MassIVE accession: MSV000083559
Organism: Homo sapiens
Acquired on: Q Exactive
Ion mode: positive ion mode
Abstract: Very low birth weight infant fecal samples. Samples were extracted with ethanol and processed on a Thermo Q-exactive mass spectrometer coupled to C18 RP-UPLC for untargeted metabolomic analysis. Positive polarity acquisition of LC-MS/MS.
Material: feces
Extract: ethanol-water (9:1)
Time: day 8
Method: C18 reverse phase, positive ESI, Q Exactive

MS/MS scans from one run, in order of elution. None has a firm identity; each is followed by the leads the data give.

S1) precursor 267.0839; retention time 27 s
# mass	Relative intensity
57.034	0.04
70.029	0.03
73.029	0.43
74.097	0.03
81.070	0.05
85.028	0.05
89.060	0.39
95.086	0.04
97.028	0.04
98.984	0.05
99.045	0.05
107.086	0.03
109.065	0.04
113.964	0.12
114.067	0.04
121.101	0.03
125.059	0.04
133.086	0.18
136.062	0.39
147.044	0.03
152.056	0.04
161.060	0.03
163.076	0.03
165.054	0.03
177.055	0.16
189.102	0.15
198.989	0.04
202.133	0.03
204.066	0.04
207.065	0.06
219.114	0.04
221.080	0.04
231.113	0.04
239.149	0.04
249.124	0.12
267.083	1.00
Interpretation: Best ion formula, uncertain: C11H16NaO6+. This scan alone may not settle the call.

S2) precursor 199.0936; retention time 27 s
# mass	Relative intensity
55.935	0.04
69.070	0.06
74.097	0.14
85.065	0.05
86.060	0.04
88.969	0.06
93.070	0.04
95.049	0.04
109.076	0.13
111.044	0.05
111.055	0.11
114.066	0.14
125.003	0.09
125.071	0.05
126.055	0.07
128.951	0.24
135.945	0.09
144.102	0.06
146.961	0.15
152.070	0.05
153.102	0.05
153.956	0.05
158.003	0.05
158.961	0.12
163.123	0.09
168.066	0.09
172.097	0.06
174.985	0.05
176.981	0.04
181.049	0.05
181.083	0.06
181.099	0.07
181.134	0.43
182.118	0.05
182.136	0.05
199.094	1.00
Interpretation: Mass differences fit H2O to 181.083. Best ion formula, uncertain: C8H16NaO4+. This scan alone may not settle the call.

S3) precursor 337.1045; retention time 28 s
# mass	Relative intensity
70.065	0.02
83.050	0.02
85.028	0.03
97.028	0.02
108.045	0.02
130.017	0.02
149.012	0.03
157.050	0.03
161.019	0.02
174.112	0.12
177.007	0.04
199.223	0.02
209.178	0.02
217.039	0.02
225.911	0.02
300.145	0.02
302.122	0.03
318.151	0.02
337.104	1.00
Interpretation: Small ions: 108.045 C6H6NO+, 85.028 C4H5O2+, 70.065 C4H8N+.

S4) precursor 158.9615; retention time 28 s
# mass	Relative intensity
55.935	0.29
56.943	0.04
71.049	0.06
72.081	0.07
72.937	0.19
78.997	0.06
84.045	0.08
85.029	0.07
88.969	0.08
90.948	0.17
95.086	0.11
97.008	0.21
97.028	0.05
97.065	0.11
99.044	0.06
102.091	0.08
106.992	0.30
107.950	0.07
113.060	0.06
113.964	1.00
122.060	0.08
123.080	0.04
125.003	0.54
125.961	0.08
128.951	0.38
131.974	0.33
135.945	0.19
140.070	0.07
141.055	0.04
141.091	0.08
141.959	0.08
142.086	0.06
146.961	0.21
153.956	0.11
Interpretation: Reads as inorganic or metal-containing ion.

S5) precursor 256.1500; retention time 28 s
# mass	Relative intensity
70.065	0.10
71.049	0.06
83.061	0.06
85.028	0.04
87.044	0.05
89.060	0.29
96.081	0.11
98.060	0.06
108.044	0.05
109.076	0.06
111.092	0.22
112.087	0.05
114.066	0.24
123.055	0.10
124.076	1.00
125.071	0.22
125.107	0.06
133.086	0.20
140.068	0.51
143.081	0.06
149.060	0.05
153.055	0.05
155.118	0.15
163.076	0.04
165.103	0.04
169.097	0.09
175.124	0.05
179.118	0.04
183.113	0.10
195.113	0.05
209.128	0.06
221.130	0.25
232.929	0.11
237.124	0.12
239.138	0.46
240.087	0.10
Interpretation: Small ions: 89.060 C4H9O2+, 87.044 C4H7O2+, 83.061 C4H7N2+, 70.065 C4H8N+.

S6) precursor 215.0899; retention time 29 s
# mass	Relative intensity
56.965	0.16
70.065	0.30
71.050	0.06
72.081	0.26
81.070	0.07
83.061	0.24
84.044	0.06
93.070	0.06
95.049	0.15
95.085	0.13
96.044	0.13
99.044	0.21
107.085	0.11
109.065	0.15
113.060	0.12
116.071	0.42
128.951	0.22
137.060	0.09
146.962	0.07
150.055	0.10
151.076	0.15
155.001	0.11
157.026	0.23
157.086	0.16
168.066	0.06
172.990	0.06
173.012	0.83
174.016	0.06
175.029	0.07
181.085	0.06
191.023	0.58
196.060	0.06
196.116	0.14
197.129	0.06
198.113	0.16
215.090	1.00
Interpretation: Small ions: 107.085 C8H11+, 95.085 C7H11+, 83.061 C4H7N2+, 72.081 C4H10N+, 70.065 C4H8N+.

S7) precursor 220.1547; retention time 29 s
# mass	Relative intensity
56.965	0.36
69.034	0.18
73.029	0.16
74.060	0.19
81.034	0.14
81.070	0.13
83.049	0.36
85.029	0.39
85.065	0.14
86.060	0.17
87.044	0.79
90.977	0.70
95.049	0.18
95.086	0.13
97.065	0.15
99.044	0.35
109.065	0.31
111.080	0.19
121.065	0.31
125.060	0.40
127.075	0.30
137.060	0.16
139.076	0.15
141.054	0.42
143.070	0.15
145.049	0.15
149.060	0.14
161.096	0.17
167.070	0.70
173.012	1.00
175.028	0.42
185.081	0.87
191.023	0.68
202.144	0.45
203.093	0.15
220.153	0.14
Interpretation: Mass differences fit H2O to 202.144. Small ions: 87.044 C4H7O2+, 86.060 C4H8NO+, 74.060 C3H8NO+, 73.029 C3H5O2+.

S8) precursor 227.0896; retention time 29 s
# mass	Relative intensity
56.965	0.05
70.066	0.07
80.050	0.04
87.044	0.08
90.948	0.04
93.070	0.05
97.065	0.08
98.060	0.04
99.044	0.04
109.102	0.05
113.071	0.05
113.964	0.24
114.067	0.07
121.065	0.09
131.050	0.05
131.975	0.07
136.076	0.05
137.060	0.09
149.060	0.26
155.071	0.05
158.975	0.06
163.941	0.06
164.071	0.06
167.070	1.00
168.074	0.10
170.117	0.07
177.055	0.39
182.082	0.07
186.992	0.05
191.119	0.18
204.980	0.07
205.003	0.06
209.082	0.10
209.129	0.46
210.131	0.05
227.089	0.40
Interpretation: C11H15O5+; most likely C11H14O5 as [M+H]+. No structure assigned. This scan alone may not settle the call.

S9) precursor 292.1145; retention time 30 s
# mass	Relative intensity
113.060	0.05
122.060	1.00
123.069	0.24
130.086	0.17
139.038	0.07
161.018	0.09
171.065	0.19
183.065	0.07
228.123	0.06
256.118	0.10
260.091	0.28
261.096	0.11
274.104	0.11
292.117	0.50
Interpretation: Mass differences fit H2O to 274.104. Tentative formulas, best first: C10H18N3O7+ 0.79. If right, neutral C10H17N3O7, [M+H]+. Under C10H18N3O7+: assigned ions: 171.065 C8H11O4+, 122.060 C7H8NO+.

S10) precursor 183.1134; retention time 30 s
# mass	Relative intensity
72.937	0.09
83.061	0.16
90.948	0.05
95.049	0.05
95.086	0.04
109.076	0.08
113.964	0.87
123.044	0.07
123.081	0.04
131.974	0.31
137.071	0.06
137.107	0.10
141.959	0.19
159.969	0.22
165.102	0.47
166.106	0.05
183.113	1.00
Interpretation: Mass differences fit H2O to 165.102, CH2O2 to 137.107. Best ion formula, uncertain: C9H15N2O2+. This spectrum alone may not be enough to confirm it.

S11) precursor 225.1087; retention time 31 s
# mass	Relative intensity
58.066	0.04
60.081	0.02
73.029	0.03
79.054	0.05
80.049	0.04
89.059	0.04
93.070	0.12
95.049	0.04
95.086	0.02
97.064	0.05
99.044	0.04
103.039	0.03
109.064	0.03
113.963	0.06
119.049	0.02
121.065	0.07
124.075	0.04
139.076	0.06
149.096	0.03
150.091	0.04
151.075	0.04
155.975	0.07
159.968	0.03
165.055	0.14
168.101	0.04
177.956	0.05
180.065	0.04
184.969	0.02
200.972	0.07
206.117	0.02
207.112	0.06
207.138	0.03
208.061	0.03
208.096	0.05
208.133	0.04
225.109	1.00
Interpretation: Main product ions: 139.076 C8H11O2+, 121.065 C8H9O+, 93.070 C7H9+, 79.054 C6H7+. C10H18NaO4+; most likely C10H18O4 as [M+Na]+. No structure assigned.

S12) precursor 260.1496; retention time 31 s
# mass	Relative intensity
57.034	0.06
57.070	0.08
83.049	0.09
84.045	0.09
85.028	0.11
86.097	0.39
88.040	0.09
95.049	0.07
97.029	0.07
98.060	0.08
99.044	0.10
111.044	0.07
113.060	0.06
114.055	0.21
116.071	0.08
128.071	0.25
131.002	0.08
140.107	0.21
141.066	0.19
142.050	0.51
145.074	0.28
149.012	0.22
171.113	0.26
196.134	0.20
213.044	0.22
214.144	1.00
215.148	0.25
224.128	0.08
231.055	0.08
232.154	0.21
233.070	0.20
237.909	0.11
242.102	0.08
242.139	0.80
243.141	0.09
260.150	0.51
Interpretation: Mass differences fit H2O to 242.139, CO to 232.154, CH2O2 to 214.144, CH2O2 + H2O to 196.134. Assigned ions: 242.139 C12H20NO4+, 214.144 C11H20NO3+, 142.050 C6H8NO3+. C12H22NO5+; most likely C12H21NO5 as [M+H]+. No structure assigned. Likely class: Carboxylic acids and derivatives.

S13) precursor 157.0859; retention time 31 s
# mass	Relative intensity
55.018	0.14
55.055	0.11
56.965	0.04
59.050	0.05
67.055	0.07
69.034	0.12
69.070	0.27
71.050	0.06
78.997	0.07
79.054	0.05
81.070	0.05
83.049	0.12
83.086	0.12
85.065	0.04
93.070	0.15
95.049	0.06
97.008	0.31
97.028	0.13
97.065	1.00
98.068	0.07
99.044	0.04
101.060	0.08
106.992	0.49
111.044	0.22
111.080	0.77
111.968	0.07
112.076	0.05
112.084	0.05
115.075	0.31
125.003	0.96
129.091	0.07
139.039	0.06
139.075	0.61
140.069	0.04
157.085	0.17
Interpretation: Mass differences fit H2O to 139.075, C2H2O to 115.075, CH2O2 to 111.080, C2H4O2 to 97.065. Peaks explained: 111.080 C7H11O+, 97.065 C6H9O+. C8H13O3+; most likely C8H12O3 as [M+H]+. No structure assigned.
Possible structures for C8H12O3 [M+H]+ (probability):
- 6-(2-oxopropyl)oxan-2-one, CC(=O)CC1CCCC(=O)O1 7%
- 5-butanoyloxolan-2-one, CCCC(=O)C1CCC(=O)O1 5%
- 3-(3-oxobutyl)oxolan-2-one, CC(=O)CCC1CCOC1=O 3%
- none of these 85%

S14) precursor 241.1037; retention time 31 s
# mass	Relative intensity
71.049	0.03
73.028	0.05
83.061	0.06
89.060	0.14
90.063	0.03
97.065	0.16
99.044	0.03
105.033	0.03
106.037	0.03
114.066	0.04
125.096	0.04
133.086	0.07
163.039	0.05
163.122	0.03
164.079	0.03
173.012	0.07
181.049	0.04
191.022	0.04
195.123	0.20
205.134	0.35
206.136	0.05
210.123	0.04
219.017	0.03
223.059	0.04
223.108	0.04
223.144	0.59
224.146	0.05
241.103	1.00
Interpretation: Best ion formula, uncertain: C10H18NaO5+. Another ion of the same compound would help confirm this.

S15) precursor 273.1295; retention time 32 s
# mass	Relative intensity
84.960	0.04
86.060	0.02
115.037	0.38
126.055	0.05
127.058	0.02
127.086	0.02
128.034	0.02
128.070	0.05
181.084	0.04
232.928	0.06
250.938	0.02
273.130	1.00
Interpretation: C11H22NaO6+; most likely C11H22O6 as [M+Na]+. No structure assigned. This scan alone may not settle the call.

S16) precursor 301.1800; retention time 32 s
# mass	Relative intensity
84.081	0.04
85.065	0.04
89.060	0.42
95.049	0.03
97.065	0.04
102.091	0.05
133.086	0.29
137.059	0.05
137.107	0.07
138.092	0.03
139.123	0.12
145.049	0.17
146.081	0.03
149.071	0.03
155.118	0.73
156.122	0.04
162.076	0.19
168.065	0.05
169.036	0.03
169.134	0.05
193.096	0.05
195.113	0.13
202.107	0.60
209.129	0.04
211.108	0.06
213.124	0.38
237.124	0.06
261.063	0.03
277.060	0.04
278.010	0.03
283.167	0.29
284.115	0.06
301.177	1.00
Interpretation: Small ions: 169.134 C9H17N2O+, 139.123 C8H15N2+, 137.107 C8H13N2+, 89.060 C4H9O2+, 84.081 C5H10N+.
